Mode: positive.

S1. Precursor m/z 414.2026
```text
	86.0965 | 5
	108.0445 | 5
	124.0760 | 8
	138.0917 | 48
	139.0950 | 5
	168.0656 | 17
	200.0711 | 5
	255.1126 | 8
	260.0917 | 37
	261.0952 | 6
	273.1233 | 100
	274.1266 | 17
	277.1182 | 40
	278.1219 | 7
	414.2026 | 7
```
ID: Ranked ion formulas (unconfirmed): C22H28N3O5+, score 0.62. Top candidate: [M+H]+ of C22H27N3O5. Assuming C22H28N3O5+: assigned ions: 277.1182 C14H17N2O4+, 273.1233 C15H17N2O3+, 260.0917 C14H14NO4+, 255.1126 C15H15N2O2+, 200.0711 C12H10NO2+, 168.0656 C8H10NO3+, 138.0917 C8H12NO+, 124.0760 C7H10NO+, 108.0445 C6H6NO+, 86.0965 C5H12N+. It comes off at 163 s.

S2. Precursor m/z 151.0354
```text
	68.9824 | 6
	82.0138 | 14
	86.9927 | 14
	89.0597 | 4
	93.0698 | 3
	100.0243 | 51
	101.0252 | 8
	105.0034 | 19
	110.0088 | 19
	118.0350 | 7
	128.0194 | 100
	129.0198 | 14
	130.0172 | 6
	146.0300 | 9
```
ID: Probably not a sample metabolite as such: magnesium adduct ion, MgC5H7N2O2+. It comes off at 164 s.

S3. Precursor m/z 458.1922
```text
	70.0654 | 17 [C4H8N+]
	72.0810 | 16 [C4H10N+]
	84.0809 | 7 [C5H10N+]
	86.0965 | 36 [C5H12N+]
	89.0595 | 8 [C4H9O2+]
	124.0758 | 17 [C7H10NO+]
	136.0760 | 7 [C8H10NO+]
	138.0917 | 97 [C8H12NO+]
	139.0950 | 12
	152.0708 | 22 [C8H10NO2+]
	154.0863 | 24 [C8H12NO2+]
	168.0655 | 19 [C8H10NO3+]
	215.1391 | 8 [C10H19N2O3+]
	286.0712 | 8 [C15H12NO5+ (C8H16N2O2 lost)]
	299.1024 | 38 [C16H15N2O4+ (C7H13NO3 lost)]
	303.0974 | 8 [C15H15N2O5+ (C8H13NO2 lost)]
	304.0817 | 33 [C15H14NO6+ (C8H14N2O lost)]
	317.1132 | 100 [C16H17N2O5+ (C7H11NO2 lost)]
	318.1161 | 19
	321.1081 | 58 [C15H17N2O6+ (C8H11NO lost)]
	322.1114 | 12
	401.1593 | 10 [C22H25O7+ (CH3N3 lost)]
```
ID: Ion formula probably C23H28N3O7+. It comes off at 171 s.

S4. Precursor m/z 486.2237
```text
	86.0965 | 5 [C5H12N+]
	124.0760 | 6 [C7H10NO+]
	138.0917 | 4 [C8H12NO+]
	168.0655 | 3
	299.1026 | 29 [C16H15N2O4+ (C9H17NO3 lost)]
	300.1060 | 6
	317.1132 | 100 [C16H17N2O5+ (C9H15NO2 lost)]
	318.1165 | 20
	349.1393 | 8 [C17H21N2O6+ (C8H11NO lost)]
```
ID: Ion formula probably C25H32N3O7+. Another ion of the same compound would help confirm this. It comes off at 172 s.

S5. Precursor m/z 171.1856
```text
	72.0446 | 6
	72.0811 | 16 [C4H10N+ (C6H13N lost)]
	83.0856 | 4 [C6H11+ (C4H12N2 lost)]
	86.0965 | 10 [C5H12N+ (C5H11N lost)]
	88.9527 | 6
	89.0710 | 10
	93.0699 | 3
	100.1121 | 100 [C6H14N+ (C4H9N lost)]
	101.1155 | 7
	107.0856 | 4
	111.0805 | 11
	113.1074 | 24 [C6H13N2+ (C4H10 lost)]
	122.0192 | 4
	125.0964 | 7
	128.1436 | 4 [C8H18N+ (C2H5N lost)]
	130.9666 | 10
	142.1467 | 88
	143.1500 | 8
	148.9772 | 14
	149.9406 | 3
	150.0143 | 5
	171.1856 | 17 [precursor]
```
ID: Likely formula C10H22N2 ([M+H]+, ion C10H23N2+). It comes off at 172 s.
Chance of each structure for C10H22N2 [M+H]+: N,N,N',N'-tetraethylethene-1,2-diamine, CCN(C=CN(CC)CC)CC: 15% | none of these: 85%

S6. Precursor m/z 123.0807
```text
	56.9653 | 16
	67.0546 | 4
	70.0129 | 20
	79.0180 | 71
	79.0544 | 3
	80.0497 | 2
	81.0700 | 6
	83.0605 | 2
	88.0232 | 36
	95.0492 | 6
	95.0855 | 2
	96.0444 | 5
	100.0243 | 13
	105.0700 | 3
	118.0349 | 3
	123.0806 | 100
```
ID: Likely formula C8H10O ([M+H]+, ion C8H11O+). It comes off at 173 s.

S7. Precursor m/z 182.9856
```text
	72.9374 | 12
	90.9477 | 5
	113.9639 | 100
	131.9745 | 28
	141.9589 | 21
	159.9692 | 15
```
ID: Reads as inorganic or metal-containing ion. It comes off at 174 s.

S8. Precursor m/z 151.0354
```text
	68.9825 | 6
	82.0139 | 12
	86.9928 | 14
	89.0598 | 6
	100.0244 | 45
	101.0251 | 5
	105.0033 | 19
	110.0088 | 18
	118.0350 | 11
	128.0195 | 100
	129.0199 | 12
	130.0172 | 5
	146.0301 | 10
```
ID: Probably not a sample metabolite as such: magnesium adduct ion, MgC5H7N2O2+. It comes off at 175 s.

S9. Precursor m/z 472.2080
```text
	70.0654 | 15 [C4H8N+]
	70.9270 | 3
	72.0811 | 6 [C4H10N+]
	84.0810 | 4
	86.0965 | 38 [C5H12N+]
	87.0998 | 3
	120.0809 | 4
	124.0758 | 7 [C7H10NO+]
	138.0917 | 9 [C8H12NO+]
	199.1813 | 4
	200.1395 | 4 [C9H18N3O2+]
	228.1343 | 4 [C10H18N3O3+]
	229.1549 | 6 [C11H21N2O3+]
	245.1858 | 5
	299.1023 | 28 [C16H15N2O4+ (C8H15NO3 lost)]
	300.1066 | 4
	317.1132 | 100 [C16H17N2O5+ (C8H13NO2 lost)]
	318.1164 | 19
	335.1237 | 7 [C16H19N2O6+ (C8H11NO lost)]
	402.3047 | 3
	412.3193 | 3
	414.2912 | 3
```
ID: Ion formula probably C24H30N3O7+. It comes off at 177 s.

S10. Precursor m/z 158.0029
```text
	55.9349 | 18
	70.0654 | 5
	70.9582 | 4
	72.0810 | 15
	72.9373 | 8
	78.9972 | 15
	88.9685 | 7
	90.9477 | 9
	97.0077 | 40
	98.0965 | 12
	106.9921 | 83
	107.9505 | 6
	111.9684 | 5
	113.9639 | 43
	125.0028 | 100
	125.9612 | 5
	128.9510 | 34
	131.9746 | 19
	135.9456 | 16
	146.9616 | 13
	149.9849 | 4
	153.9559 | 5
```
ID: No confident match or formula. It comes off at 178 s.

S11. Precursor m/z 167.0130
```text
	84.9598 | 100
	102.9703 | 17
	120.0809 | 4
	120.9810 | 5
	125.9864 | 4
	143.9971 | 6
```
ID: Reads as inorganic or metal-containing ion. It comes off at 179 s.

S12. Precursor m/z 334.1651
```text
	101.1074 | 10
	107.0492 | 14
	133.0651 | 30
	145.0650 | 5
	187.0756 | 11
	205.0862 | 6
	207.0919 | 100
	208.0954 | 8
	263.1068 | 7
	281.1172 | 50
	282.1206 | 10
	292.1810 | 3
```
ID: Ion formula C18H24NO5+; adduct and structure open. A better scan would help confirm this. Some main peaks are unassigned, so the spectrum may be mixed. It comes off at 183 s.

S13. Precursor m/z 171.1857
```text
	55.0547 | 6 [C4H7+ (C6H16N2 lost)]
	72.0446 | 8
	72.0811 | 14 [C4H10N+ (C6H13N lost)]
	83.0857 | 4 [C6H11+ (C4H12N2 lost)]
	86.0965 | 10 [C5H12N+ (C5H11N lost)]
	88.9526 | 7
	89.0709 | 13
	93.0699 | 3
	100.1121 | 95 [C6H14N+ (C4H9N lost)]
	101.1155 | 6
	109.1013 | 6
	111.0806 | 6
	113.1075 | 25 [C6H13N2+ (C4H10 lost)]
	122.0194 | 4
	125.0964 | 6
	128.1436 | 4 [C8H18N+ (C2H5N lost)]
	130.9667 | 9
	142.1467 | 100
	143.1499 | 9
	148.9771 | 13
	150.0143 | 7
	171.1857 | 23 [precursor]
```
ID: Likely formula C10H22N2 ([M+H]+, ion C10H23N2+). It comes off at 183 s.
Chance of each structure for C10H22N2 [M+H]+: N,N,N',N'-tetraethylethene-1,2-diamine, CCN(C=CN(CC)CC)CC: 15% | none of these: 85%

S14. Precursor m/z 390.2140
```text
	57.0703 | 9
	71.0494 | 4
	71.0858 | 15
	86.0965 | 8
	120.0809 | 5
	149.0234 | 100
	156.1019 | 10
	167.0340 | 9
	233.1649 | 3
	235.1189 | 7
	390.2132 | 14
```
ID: By mass alone: 156.1019 C8H14NO2+, 120.0809 C8H10N+, 86.0965 C5H12N+, 71.0858 C5H11+, 57.0703 C4H9+. It comes off at 184 s.

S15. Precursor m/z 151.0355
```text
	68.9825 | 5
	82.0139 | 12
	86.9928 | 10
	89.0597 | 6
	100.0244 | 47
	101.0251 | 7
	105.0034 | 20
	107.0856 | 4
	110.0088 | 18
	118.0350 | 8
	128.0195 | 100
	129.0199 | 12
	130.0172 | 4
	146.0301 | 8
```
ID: Probably not a sample metabolite as such: magnesium adduct ion, MgC5H7N2O2+. It comes off at 186 s.

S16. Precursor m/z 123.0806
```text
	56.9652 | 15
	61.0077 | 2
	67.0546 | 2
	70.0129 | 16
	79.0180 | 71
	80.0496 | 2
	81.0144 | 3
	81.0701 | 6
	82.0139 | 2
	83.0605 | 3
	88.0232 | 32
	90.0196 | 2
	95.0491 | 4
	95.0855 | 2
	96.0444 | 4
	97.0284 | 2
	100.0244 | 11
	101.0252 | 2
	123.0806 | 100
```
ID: Likely formula C8H10O ([M+H]+, ion C8H11O+). It comes off at 188 s.

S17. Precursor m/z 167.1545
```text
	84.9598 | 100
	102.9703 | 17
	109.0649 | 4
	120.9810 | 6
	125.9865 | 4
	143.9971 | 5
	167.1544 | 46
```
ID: Ion formula probably C10H19N2+. This spectrum alone may not be enough to confirm it. Some main peaks are unassigned, so the spectrum may be mixed. It comes off at 189 s.

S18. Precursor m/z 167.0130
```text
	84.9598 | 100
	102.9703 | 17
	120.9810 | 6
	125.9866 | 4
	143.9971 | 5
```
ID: Reads as inorganic or metal-containing ion. It comes off at 190 s.

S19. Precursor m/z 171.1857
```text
	72.0447 | 6
	72.0810 | 13 [C4H10N+ (C6H13N lost)]
	83.0857 | 3
	86.0965 | 11 [C5H12N+ (C5H11N lost)]
	88.9526 | 7
	89.0710 | 10
	100.1121 | 92 [C6H14N+ (C4H9N lost)]
	101.1155 | 6
	111.0806 | 7
	113.1074 | 23 [C6H13N2+ (C4H10 lost)]
	122.0193 | 4
	125.0961 | 4
	130.9666 | 6
	141.1389 | 4 [C8H17N2+ (C2H6 lost)]
	142.1467 | 100
	143.1499 | 8
	148.9771 | 10
	150.0143 | 6
	171.1856 | 21 [precursor]
```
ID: Likely formula C10H22N2 ([M+H]+, ion C10H23N2+). It comes off at 194 s.
Chance of each structure for C10H22N2 [M+H]+: N,N,N',N'-tetraethylethene-1,2-diamine, CCN(C=CN(CC)CC)CC: 15% | none of these: 85%

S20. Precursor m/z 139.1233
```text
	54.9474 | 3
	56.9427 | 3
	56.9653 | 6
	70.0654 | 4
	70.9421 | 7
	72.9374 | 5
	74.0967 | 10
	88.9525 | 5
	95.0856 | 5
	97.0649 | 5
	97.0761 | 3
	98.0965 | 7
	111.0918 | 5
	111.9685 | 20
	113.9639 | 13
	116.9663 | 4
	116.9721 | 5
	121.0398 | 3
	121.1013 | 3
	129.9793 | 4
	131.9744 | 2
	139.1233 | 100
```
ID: Ion formula probably C8H15N2+. This spectrum alone may not be enough to confirm it. It comes off at 197 s.

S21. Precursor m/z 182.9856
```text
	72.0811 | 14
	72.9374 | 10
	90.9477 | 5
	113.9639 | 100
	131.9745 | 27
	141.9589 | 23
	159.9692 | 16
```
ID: Reads as inorganic or metal-containing ion. It comes off at 198 s.

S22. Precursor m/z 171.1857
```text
	72.0446 | 8
	72.0810 | 11 [C4H10N+ (C6H13N lost)]
	86.0965 | 8 [C5H12N+ (C5H11N lost)]
	88.9526 | 9
	89.0710 | 14
	100.1121 | 93 [C6H14N+ (C4H9N lost)]
	101.1154 | 5
	109.1013 | 4
	111.0806 | 6
	113.1074 | 24 [C6H13N2+ (C4H10 lost)]
	122.0195 | 4
	125.0963 | 4
	128.1436 | 3
	130.9667 | 7
	142.1467 | 100
	143.1499 | 9
	148.9772 | 9
	150.0143 | 7
	171.1856 | 20 [precursor]
```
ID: Likely formula C10H22N2 ([M+H]+, ion C10H23N2+). It comes off at 205 s.
Chance of each structure for C10H22N2 [M+H]+: N,N,N',N'-tetraethylethene-1,2-diamine, CCN(C=CN(CC)CC)CC: 15% | none of these: 85%
